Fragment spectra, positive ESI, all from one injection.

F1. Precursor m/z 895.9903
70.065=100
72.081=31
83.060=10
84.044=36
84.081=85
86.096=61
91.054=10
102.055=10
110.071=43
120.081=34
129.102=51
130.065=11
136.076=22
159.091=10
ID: Small ions: 129.102 C6H13N2O+, 110.071 C5H8N3+, 86.096 C5H12N+, 84.081 C5H10N+, 70.065 C4H8N+. No formula scored well. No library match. Eluted at 6.1 min.

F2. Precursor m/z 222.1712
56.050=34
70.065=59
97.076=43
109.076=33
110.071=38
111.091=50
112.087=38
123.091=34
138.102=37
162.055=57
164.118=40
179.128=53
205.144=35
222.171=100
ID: Precursor loses NH3 to 205.144. C11H20N5+; most likely C11H19N5 as [M+H]+. No structure assigned. Eluted at 5.1 min.

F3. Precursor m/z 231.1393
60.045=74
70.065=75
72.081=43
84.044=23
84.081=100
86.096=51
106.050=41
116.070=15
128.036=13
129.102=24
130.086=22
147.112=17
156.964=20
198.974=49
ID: No formula scored well. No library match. Eluted at 0.3 min.

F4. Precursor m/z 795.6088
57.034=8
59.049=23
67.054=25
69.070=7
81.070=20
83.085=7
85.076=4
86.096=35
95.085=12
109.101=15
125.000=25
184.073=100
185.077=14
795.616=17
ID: Small ions: 109.101 C8H13+, 86.096 C5H12N+, 81.070 C6H9+, 67.054 C5H7+, 59.049 C3H7O+. No formula scored well. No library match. Eluted at 5.2 min.

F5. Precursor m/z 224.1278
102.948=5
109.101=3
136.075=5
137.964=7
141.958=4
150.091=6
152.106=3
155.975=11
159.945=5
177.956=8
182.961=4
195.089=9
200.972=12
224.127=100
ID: Tentative composition C12H18NO3+. Eluted at 2.5 min.

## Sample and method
Organism: Mus musculus
Acquired on: Q Exactive
Study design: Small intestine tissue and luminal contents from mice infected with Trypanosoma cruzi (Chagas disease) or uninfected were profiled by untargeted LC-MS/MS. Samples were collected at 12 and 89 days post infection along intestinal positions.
Material: small intestine tissue
Time: 89 days post infection
Treatment: uninfected control
Setting: ileum
Method: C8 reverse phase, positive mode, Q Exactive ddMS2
Health: healthy
Distance from anus: 10 cm
Project: Mice GIMap Small-Intestine Positive
